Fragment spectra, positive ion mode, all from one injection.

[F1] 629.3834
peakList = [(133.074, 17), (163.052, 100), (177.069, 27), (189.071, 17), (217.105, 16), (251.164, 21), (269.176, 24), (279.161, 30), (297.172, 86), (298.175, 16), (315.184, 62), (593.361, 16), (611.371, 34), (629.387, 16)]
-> Precursor loses H2O to 611.371, 2 H2O to 593.361. No formula scored well. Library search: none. Retention time: 7.1 min.

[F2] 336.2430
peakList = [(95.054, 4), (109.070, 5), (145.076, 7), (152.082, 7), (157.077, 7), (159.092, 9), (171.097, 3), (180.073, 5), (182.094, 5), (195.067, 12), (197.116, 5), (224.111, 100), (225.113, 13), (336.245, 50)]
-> Low-mass fragments fit 159.092 C10H11N2+, 145.076 C9H9N2+. No formula scored well. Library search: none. Retention time: 7.1 min.

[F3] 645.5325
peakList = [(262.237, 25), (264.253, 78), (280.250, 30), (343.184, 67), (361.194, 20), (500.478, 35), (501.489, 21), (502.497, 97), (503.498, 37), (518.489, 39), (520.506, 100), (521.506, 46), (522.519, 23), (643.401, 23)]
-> No formula scored well. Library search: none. Retention time: 7.2 min.

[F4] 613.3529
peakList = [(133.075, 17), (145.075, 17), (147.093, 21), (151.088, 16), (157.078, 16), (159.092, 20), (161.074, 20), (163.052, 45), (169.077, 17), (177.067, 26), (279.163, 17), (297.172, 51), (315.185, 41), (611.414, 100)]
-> Low-mass fragments fit 169.077 C11H9N2+. No formula scored well. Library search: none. Retention time: 7.3 min.

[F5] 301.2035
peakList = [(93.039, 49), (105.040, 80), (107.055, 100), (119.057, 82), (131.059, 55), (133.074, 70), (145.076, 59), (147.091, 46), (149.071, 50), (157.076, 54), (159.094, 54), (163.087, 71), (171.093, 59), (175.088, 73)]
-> Low-mass fragments fit 157.076 C10H9N2+, 145.076 C9H9N2+. No formula scored well. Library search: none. Retention time: 7.3 min.

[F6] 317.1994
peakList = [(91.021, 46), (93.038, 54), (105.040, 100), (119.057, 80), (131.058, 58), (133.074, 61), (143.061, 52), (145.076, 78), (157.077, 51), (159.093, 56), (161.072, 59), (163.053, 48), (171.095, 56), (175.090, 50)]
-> Low-mass fragments fit 145.076 C9H9N2+, 143.061 C9H7N2+. No formula scored well. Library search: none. Retention time: 7.4 min.

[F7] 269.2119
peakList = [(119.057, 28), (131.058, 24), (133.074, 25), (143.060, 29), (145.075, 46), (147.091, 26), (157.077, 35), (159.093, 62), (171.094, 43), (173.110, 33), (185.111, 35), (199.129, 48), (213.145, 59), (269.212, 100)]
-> No formula scored well. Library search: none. Retention time: 7.5 min.

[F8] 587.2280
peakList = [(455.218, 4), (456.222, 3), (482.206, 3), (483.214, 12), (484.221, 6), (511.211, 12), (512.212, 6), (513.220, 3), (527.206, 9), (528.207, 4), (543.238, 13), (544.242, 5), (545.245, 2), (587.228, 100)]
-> Precursor loses CO2 to 543.238, C2H4O2 to 527.206. Candidate ion formulas, none certain: C26H39N2O11S+ 0.43. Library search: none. Retention time: 7.6 min.

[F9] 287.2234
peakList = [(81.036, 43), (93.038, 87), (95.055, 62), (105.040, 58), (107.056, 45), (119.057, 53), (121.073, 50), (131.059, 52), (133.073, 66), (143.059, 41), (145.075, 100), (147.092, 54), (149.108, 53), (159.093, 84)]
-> Low-mass fragments fit 147.092 C9H11N2+. No formula scored well. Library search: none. Retention time: 7.7 min.

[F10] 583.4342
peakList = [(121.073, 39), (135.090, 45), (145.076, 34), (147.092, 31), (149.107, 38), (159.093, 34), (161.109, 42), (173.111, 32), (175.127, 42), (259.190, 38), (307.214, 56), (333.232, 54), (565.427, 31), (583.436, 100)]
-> Low-mass fragments fit 149.107 C9H13N2+, 145.076 C9H9N2+. No formula scored well. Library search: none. Retention time: 7.8 min.

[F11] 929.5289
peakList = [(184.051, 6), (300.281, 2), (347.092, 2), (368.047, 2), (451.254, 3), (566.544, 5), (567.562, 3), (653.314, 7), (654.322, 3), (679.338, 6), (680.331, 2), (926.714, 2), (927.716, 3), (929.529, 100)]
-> No formula scored well. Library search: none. Retention time: 7.8 min.

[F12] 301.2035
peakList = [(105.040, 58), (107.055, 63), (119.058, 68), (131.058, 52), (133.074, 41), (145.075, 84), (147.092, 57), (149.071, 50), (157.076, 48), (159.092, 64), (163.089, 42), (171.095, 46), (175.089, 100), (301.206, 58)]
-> Low-mass fragments fit 157.076 C10H9N2+. No formula scored well. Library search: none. Retention time: 7.9 min.

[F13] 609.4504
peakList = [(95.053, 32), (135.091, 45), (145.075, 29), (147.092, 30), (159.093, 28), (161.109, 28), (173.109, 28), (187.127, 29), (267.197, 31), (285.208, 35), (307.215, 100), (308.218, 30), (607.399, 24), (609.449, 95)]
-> No formula scored well. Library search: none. Retention time: 8.0 min.

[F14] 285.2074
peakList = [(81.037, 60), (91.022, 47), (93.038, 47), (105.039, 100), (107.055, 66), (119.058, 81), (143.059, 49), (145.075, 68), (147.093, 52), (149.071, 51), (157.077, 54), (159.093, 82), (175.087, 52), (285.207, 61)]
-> No formula scored well. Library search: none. Retention time: 8.0 min.

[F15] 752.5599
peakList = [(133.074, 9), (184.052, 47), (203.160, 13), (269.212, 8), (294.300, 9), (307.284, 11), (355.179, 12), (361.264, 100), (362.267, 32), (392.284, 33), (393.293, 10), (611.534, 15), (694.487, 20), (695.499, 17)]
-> Best ion formula, uncertain: C43H79NO7P+. This scan alone may not settle the call. Retention time: 8.1 min.

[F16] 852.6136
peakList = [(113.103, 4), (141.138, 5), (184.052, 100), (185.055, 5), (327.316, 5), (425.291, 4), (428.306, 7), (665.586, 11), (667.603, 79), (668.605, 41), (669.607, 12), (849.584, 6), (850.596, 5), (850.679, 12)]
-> Best ion formula, uncertain: C48H87NO9P+. Retention time: 8.2 min.
Assigned peaks: m/z 667.603 C45H79O3+

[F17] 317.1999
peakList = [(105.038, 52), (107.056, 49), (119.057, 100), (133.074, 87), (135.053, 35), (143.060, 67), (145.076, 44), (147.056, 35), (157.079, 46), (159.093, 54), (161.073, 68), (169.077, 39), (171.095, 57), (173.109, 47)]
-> Low-mass fragments fit 145.076 C9H9N2+. No formula scored well. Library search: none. Retention time: 8.2 min.

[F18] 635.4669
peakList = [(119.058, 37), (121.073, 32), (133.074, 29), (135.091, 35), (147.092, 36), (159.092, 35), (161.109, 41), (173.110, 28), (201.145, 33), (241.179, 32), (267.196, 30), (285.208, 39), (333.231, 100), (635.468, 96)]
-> Low-mass fragments fit 147.092 C9H11N2+, 135.091 C8H11N2+. No formula scored well. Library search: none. Retention time: 8.2 min.

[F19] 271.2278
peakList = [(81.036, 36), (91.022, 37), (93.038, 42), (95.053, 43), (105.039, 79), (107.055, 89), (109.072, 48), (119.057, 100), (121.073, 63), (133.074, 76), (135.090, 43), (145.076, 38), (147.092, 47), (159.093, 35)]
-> No formula scored well. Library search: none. Retention time: 8.3 min.

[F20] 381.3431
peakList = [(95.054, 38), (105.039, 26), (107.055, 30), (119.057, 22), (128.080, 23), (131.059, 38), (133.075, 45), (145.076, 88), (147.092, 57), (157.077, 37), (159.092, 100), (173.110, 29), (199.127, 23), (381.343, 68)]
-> Low-mass fragments fit 147.092 C9H11N2+, 145.076 C9H9N2+. No formula scored well. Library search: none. Retention time: 8.4 min.

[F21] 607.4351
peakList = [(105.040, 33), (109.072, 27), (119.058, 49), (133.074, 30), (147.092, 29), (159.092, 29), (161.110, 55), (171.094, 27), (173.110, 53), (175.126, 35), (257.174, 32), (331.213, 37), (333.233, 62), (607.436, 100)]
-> Low-mass fragments fit 159.092 C10H11N2+, 147.092 C9H11N2+. Possible markers: 159.092 (tryptophan immonium). No formula scored well. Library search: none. Retention time: 8.5 min.

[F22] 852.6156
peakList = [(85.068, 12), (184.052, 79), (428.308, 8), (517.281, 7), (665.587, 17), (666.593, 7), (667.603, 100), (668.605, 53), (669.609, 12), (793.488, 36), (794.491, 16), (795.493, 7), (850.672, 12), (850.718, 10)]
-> Best ion formula, uncertain: C48H87NO9P+. Retention time: 8.7 min.
Assigned peaks: m/z 667.603 C45H79O3+ | m/z 665.587 C45H77O3+

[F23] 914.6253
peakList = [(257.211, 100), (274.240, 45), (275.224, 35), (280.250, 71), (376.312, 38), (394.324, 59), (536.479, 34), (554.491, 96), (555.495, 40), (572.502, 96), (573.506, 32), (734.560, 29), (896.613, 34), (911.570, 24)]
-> Precursor loses H2O to 896.613, C6H12O6 to 734.560. No formula scored well. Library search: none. Retention time: 8.7 min.

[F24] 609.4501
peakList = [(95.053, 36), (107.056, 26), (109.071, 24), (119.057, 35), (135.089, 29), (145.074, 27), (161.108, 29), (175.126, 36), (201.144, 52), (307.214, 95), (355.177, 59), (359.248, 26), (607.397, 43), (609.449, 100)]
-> Low-mass fragments fit 161.108 C10H13N2+. No formula scored well. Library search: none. Retention time: 8.7 min.

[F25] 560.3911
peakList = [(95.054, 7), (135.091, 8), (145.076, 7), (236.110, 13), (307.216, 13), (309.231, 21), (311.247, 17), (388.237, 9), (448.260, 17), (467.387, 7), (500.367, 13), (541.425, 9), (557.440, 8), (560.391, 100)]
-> Low-mass fragments fit 145.076 C9H9N2+. No formula scored well. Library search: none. Retention time: 8.7 min.

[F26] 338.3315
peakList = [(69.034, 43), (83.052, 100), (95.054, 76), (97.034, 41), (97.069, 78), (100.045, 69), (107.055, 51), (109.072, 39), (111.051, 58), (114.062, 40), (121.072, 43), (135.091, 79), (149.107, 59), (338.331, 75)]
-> Low-mass fragments fit 69.034 C4H5O+. No formula scored well. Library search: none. Retention time: 8.7 min.

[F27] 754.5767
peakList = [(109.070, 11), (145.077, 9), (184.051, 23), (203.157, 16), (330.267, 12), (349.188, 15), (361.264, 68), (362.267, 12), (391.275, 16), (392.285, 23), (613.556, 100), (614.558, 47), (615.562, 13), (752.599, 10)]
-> Best ion formula, uncertain: C43H81NO7P+. Retention time: 8.8 min.

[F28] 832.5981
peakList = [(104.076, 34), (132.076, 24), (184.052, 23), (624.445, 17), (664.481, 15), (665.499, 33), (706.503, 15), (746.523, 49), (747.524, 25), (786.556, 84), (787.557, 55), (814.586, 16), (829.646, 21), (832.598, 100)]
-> Precursor loses H2O to 814.586, C2H6O to 786.556. No formula scored well. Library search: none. Retention time: 9.0 min.

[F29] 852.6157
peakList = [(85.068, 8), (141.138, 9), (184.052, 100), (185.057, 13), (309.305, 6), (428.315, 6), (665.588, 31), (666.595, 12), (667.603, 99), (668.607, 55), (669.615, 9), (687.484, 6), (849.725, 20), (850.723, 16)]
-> Best ion formula, uncertain: C48H87NO9P+. Retention time: 9.2 min.
Assigned peaks: m/z 667.603 C45H79O3+ | m/z 666.595 C41H81NO3P+ | m/z 665.588 C45H77O3+

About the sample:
Species: Sarcophyton glaucum
MS platform: maXis
Preparation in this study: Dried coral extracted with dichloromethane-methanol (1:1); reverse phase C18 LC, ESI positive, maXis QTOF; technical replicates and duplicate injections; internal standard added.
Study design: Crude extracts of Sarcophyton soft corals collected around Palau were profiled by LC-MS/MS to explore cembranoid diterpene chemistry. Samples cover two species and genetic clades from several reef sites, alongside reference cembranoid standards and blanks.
Method: C18 reverse phase, ESI positive, maXis
Setting: West Channel
Latitude and longitude as deposited: 7.54 N, 134.47 E
Material: soft coral crude extract
Strain: S. glaucum clade D
Extract: dichloromethane-methanol (1:1)
Study: Sarcophyton coral samples from Palau
Keywords: Sarcophyton, cembrane, cembranoid, terpene, diterpene, Palau
Accession: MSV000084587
